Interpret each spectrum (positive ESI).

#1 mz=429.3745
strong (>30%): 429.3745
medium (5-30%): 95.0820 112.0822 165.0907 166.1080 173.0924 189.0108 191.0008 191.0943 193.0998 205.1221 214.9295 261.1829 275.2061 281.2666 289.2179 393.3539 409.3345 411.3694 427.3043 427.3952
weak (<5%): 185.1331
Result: The ion is C29H49O2+. A better scan would help confirm this. tR 7.0 min.

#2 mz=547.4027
strong (>30%): 305.1396 [C17H21O5+]
medium (5-30%): 193.0115 [C9H5O5+] 306.1411 323.1491 [C17H23O6+]
weak (<5%): 127.1110 163.0715 164.0805 194.0225 211.0198 213.0312 227.0771 241.2139 264.2716 298.3334 324.1458 337.1057 404.0276 405.2700 417.1676 494.0124 545.2570 545.4156
Result: C33H55O6+; most likely C33H54O6 as [M+H]+. No structure assigned. A better scan would help confirm this. (p = 0.89). tR 7.2 min.
Candidates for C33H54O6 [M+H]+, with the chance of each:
- Tris(2-ethylhexyl)trimellitate, CCCCC(CC)COC(=O)c1ccc(C(=O)OCC(CC)CCCC)c(C(=O)OCC(CC)CCCC)c1 (0.28)
- trioctyl benzene-1,2,4-tricarboxylate, CCCCCCCCOC(=O)c1ccc(C(=O)OCCCCCCCC)c(C(=O)OCCCCCCCC)c1 (0.16)
- trioctan-2-yl benzene-1,2,4-tricarboxylate, CCCCCCC(C)OC(=O)c1ccc(C(=O)OC(C)CCCCCC)c(C(=O)OC(C)CCCCCC)c1 (0.03)
- something else (0.53)

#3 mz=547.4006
strong (>30%): 305.1389 [C17H21O5+]
medium (5-30%): 113.1273 125.0912 166.0178 173.1408 193.0142 [C9H5O5+] 193.7785 211.0215 [C9H7O6+] 254.1653 255.1650 262.2537 289.9982 306.1375 323.1536 324.1529 413.3965 545.0100
weak (<5%): 143.0912 155.0752 195.1738 [C13H23O+] 287.0196 409.3617 [C26H49O3+]
Result: C33H55O6+; most likely C33H54O6 as [M+H]+. No structure assigned. (p = 0.90). tR 7.2 min.
Candidates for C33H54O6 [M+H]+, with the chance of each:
- Tris(2-ethylhexyl)trimellitate, CCCCC(CC)COC(=O)c1ccc(C(=O)OCC(CC)CCCC)c(C(=O)OCC(CC)CCCC)c1 (0.30)
- trioctyl benzene-1,2,4-tricarboxylate, CCCCCCCCOC(=O)c1ccc(C(=O)OCCCCCCCC)c(C(=O)OCCCCCCCC)c1 (0.14)
- tris(6-methylheptyl) benzene-1,2,4-tricarboxylate, CC(C)CCCCCOC(=O)c1ccc(C(=O)OCCCCCC(C)C)c(C(=O)OCCCCCC(C)C)c1 (0.09)
- trioctan-2-yl benzene-1,2,4-tricarboxylate, CCCCCCC(C)OC(=O)c1ccc(C(=O)OC(C)CCCCCC)c(C(=O)OC(C)CCCCCC)c1 (0.04)
- something else (0.43)

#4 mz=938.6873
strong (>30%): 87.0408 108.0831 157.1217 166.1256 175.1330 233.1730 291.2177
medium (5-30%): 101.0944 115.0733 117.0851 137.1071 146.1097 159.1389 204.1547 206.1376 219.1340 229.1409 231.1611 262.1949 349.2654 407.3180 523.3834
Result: Fragments with one fitting formula: 159.1389 C9H19O2+, 137.1071 C8H13N2+. tR 7.3 min.

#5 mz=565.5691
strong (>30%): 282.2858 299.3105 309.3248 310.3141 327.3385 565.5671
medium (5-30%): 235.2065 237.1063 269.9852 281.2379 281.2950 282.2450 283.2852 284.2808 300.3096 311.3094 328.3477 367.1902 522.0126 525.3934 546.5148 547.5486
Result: The ion is C36H73N2O2+. A better scan would help confirm this. tR 7.3 min.

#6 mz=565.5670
strong (>30%): 282.2785 [C18H36NO+] 310.3103 [C20H40NO+] 565.5663 [C36H73N2O2+ precursor]
medium (5-30%): 264.2782 281.2925 [C18H37N2+] 283.2842 299.3063 [C18H39N2O+] 309.3310 311.3139 327.3419
weak (<5%): 208.0844 243.0674 249.2214 [C17H29O+] 301.3179 310.2599 312.3148 328.3177 480.9957 495.8720 545.8794 546.4619 546.5263
Result: Likely N-[2-(hexadecanoylamino)ethyl]octadecanamide, CCCCCCCCCCCCCCCCCC(=O)NCCNC(=O)CCCCCCCCCCCCCCC or a close isomer (C36H72N2O2, [M+H]+). (p = 0.71). tR 7.3 min.
Candidates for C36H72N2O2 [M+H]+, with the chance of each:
- N-[2-(hexadecanoylamino)ethyl]octadecanamide, CCCCCCCCCCCCCCCCCC(=O)NCCNC(=O)CCCCCCCCCCCCCCC (0.71)
- something else (0.29)

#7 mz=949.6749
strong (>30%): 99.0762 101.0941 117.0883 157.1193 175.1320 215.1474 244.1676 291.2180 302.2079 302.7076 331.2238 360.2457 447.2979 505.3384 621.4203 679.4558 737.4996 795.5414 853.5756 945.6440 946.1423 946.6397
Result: Unassigned. tR 7.3 min.

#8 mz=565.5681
strong (>30%): 282.2798 [C18H36NO+] 310.3113 [C20H40NO+] 565.5673 [C36H73N2O2+ precursor]
medium (5-30%): 264.2733 281.2946 [C18H37N2+] 283.2854 299.3062 [C18H39N2O+] 309.3274 [C20H41N2+] 311.3142 327.3370 [C20H43N2O+] 328.3414
weak (<5%): 221.1568 265.2831 300.3119 510.6039 546.5179 547.5131 547.5670 548.5452 563.3596 563.4924 563.5410
Result: Likely N-[2-(hexadecanoylamino)ethyl]octadecanamide, CCCCCCCCCCCCCCCCCC(=O)NCCNC(=O)CCCCCCCCCCCCCCC or a close isomer (C36H72N2O2, [M+H]+). (p = 0.71). tR 7.4 min.
Candidates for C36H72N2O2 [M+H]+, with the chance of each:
- N-[2-(hexadecanoylamino)ethyl]octadecanamide, CCCCCCCCCCCCCCCCCC(=O)NCCNC(=O)CCCCCCCCCCCCCCC (0.71)
- something else (0.29)

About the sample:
Species: Homo sapiens
MS platform: maXis
Clinical group: healthy
Material: skin
Project: DrugMetabolism
